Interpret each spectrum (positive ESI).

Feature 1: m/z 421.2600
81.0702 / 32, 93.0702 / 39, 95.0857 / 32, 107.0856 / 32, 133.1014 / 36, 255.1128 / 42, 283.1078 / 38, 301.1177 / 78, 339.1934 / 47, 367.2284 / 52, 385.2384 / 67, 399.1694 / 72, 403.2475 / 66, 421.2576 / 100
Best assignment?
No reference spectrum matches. Formula: undetermined. Neutral losses: 2 H2O to 385.2384, 3 H2O to 367.2284. By mass alone: 133.1014 C10H13+, 107.0856 C8H11+, 95.0857 C7H11+, 93.0702 C7H9+, 81.0702 C6H9+. Retention time: 184 s.

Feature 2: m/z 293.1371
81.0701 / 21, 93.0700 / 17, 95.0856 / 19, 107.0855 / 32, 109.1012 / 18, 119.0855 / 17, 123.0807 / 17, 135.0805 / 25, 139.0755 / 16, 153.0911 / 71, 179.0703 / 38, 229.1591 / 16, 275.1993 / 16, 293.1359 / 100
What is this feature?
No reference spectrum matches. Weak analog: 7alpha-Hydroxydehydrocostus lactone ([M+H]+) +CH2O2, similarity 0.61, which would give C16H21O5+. Candidate ion formulas, none certain: C16H21O5+, score 0.86. If right, neutral C16H20O5, [M+H]+. Assuming C16H21O5+: fragment formulas: 179.0703 C10H11O3+, 153.0911 C9H13O2+, 139.0755 C8H11O2+, 135.0805 C9H11O+, 123.0807 C8H11O+, 119.0855 C9H11+, 109.1012 C8H13+, 107.0855 C8H11+, 95.0856 C7H11+, 93.0700 C7H9+, 81.0701 C6H9+. Retention time: 184 s.

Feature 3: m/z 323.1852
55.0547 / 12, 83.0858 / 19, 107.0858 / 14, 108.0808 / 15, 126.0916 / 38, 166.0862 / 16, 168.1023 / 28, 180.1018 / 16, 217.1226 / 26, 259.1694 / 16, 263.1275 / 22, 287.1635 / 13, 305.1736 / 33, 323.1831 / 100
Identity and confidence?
Tentative composition C18H27O5+. This scan alone may not settle the call. Estimated probability 0.69. Retention time: 184 s.
Peak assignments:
m/z 55.0547 C4H7+
m/z 83.0858 C6H11+
m/z 107.0858 C8H11+
m/z 217.1226 C14H17O2+
m/z 259.1694 C17H23O2+ (CH2O2 + H2O lost)
m/z 263.1275 C15H19O4+ (C3H8O lost)
m/z 287.1635 C18H23O3+ (2 H2O lost)
m/z 305.1736 C18H25O4+ (H2O lost)
m/z 323.1831 C18H27O5+ (precursor)

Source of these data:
Organism: Rattus norvegicus
Acquired on: Q Exactive
Preparation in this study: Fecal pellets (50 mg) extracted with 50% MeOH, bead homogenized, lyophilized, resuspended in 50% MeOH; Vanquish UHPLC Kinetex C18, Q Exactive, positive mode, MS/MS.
Run details: material: feces
Project: ONR RatStudy
Keywords: Sleep Deprivation
Repository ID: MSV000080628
